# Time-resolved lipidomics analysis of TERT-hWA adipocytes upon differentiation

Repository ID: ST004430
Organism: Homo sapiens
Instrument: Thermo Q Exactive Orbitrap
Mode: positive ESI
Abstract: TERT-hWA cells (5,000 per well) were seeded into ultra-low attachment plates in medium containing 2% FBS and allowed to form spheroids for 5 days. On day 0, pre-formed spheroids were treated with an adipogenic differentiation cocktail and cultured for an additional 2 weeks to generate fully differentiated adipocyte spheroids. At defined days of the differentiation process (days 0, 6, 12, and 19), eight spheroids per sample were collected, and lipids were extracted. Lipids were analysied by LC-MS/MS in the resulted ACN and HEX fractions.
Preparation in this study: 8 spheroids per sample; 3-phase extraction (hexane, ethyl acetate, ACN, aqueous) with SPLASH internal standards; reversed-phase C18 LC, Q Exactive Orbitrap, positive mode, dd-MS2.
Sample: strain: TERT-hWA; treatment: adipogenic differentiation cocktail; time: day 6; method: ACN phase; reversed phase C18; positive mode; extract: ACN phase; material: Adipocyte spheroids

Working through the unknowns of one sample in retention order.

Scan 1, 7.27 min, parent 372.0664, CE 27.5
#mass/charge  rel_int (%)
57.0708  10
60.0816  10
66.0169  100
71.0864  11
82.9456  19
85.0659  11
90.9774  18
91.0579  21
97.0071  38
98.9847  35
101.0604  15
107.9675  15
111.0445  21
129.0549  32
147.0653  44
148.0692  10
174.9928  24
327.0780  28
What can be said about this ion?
Small ions: 147.0653 C6H11O4+, 129.0549 C6H9O3+, 111.0445 C6H7O2+, 101.0604 C5H9O2+. No confident formula. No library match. The spectrum may be mixed.

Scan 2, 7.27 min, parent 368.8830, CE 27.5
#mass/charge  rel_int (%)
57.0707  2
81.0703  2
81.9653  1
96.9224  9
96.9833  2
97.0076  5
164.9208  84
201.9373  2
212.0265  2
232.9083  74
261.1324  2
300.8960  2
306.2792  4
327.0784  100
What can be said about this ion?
Likely inorganic or metal-containing ion. Confidence 0.80. The spectrum may be mixed.

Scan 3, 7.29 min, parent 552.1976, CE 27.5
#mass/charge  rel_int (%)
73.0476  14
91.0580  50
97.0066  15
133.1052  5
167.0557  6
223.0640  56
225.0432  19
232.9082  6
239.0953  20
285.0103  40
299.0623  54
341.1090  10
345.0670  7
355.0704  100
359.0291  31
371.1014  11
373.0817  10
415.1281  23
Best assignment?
Likely siloxane background ion. Confidence 0.95.

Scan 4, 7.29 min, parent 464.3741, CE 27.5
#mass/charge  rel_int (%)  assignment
57.0707  24  C4H9+
67.1000  9
71.0863  55  C5H11+
74.0972  100
83.0781  9
85.1019  47  C6H13+
89.0604  16
97.0081  42
102.1283  35
107.0795  9
146.0701  9
149.0238  36  C8H5O3+
164.9207  10
184.8532  9
202.2049  9
268.9296  9
270.9106  8
388.8782  10
What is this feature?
Best ion formula, uncertain: C28H50NO4+. Confidence 0.81.

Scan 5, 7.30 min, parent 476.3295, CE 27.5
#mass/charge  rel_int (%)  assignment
58.9957  3
90.9773  8
97.0055  8  CH6O3P+
97.0088  10
123.9954  3
128.9538  6
133.0862  5
164.9205  4
291.1150  21  C16H20O3P+ loss of C12H27N
326.0073  3
347.1773  100  C20H28O3P+ loss of C8H19N
347.1987  4
358.9461  4
403.2404  28  C24H36O3P+ loss of C4H11N
404.7245  3
407.2351  22
459.3023  4
463.2980  10
What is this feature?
Tentatively bis(2,4-ditert-butylphenyl) hydrogen phosphite, CC(C)(C)c1ccc(OP(O)Oc2ccc(C(C)(C)C)cc2C(C)(C)C)c(C(C)(C)C)c1 (C28H43O3P, [M+NH4]+). Likely class: Benzene and substituted derivatives. Confidence 0.55.
Candidates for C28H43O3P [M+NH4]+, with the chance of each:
bis(2,4-ditert-butylphenyl) hydrogen phosphite, CC(C)(C)c1ccc(OP(O)Oc2ccc(C(C)(C)C)cc2C(C)(C)C)c(C(C)(C)C)c1 0.55
other 0.45

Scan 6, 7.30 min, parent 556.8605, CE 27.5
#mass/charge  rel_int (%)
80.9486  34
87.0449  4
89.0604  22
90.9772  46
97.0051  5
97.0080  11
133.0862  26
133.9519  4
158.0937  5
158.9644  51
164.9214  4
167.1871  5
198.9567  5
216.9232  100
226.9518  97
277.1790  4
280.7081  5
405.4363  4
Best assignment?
Likely inorganic or metal-containing ion. Confidence 0.80.

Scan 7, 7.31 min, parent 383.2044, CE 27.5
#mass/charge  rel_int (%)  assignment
97.0079  6
98.1243  2
108.8855  2
164.9208  2
239.8364  2
267.1210  8  C12H20NaO5+ loss of C6H12O2
281.1364  3  C13H22NaO5+ loss of C5H10O2
324.3575  2
327.1421  11  C14H24NaO7+ loss of C4H8
383.2043  100  precursor
What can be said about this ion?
Tentatively Tributyl citrate, CCCCOC(=O)CC(O)(CC(=O)OCCCC)C(=O)OCCCC (C18H32O7, [M+Na]+). Likely class: Carboxylic acids and derivatives. This scan alone may not settle the call. Confidence 0.63.
Candidates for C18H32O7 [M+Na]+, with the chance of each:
Tributyl citrate, CCCCOC(=O)CC(O)(CC(=O)OCCCC)C(=O)OCCCC 0.63
tris(2-methylpropyl) 2-hydroxypropane-1,2,3-tricarboxylate, CC(C)COC(=O)CC(O)(CC(=O)OCC(C)C)C(=O)OCC(C)C 0.14
other 0.23

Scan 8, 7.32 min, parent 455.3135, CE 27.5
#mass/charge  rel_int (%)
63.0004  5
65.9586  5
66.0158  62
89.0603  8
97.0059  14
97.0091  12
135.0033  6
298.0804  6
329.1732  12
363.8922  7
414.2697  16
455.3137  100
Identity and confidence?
Composition C27H44NaO4+; not identified further. This scan alone may not settle the call.

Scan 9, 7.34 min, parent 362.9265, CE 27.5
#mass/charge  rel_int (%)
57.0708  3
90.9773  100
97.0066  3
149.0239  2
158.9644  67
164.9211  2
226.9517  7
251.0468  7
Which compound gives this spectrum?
Probably not a sample metabolite as such: salt cluster ion, C5H5O10Na6+. Confidence 0.94.

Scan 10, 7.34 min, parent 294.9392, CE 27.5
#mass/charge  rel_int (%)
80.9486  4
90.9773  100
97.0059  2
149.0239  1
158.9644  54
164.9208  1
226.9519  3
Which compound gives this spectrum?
Likely inorganic or metal-containing ion. Confidence 0.80.

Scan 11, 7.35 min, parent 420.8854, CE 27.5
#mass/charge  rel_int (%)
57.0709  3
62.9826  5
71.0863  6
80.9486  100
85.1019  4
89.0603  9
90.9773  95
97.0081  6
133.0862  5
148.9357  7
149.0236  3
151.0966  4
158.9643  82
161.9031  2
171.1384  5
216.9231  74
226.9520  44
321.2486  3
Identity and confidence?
Likely inorganic or metal-containing ion. Confidence 0.80.

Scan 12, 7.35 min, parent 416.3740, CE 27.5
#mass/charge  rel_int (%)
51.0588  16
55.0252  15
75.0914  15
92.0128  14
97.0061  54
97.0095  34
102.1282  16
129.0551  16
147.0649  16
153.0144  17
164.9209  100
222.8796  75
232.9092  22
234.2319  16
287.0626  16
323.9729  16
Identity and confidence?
Best ion formula, uncertain: C24H50NO4+. This scan alone may not settle the call. Some main peaks are unassigned, so the spectrum may be mixed.

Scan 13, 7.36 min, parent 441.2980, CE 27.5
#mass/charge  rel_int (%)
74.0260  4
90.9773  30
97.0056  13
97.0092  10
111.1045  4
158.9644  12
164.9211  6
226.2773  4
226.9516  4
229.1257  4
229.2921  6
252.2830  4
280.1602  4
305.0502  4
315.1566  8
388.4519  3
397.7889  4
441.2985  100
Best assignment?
Composition C26H42NaO4+; not identified further.

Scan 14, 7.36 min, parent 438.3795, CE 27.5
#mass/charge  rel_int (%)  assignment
66.0000  45
66.0019  8
71.0863  9  C5H11+
80.9484  13
89.0603  95
90.9773  13
97.0086  9
98.9194  8
107.0707  8  C4H11O3+
133.0862  100
149.0236  9
149.1177  13  C7H17O3+
150.0269  7
151.0968  12  C6H15O4+
164.9208  9
177.1125  12
234.9044  8
239.1493  52  C10H23O6+ loss of C13H29N
Identity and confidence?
C23H52NO6+; most likely C23H48O6 as [M+NH4]+. No structure assigned. Likely class: Organooxygen compounds. Confidence 0.84.
Candidates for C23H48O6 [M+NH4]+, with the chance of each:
2-[2-[2-[2-(2-tridecoxyethoxy)ethoxy]ethoxy]ethoxy]ethanol, CCCCCCCCCCCCCOCCOCCOCCOCCOCCO 0.20
CCCCCCCCCCCC(C)OCCOCCOCCOCCOCCO (in silico) 0.08
other 0.72

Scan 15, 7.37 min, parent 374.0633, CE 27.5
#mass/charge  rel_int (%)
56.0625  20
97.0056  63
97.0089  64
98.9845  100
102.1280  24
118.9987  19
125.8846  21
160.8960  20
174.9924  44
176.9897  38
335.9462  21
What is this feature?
Likely inorganic or metal-containing ion. This scan alone may not settle the call. Confidence 0.78.
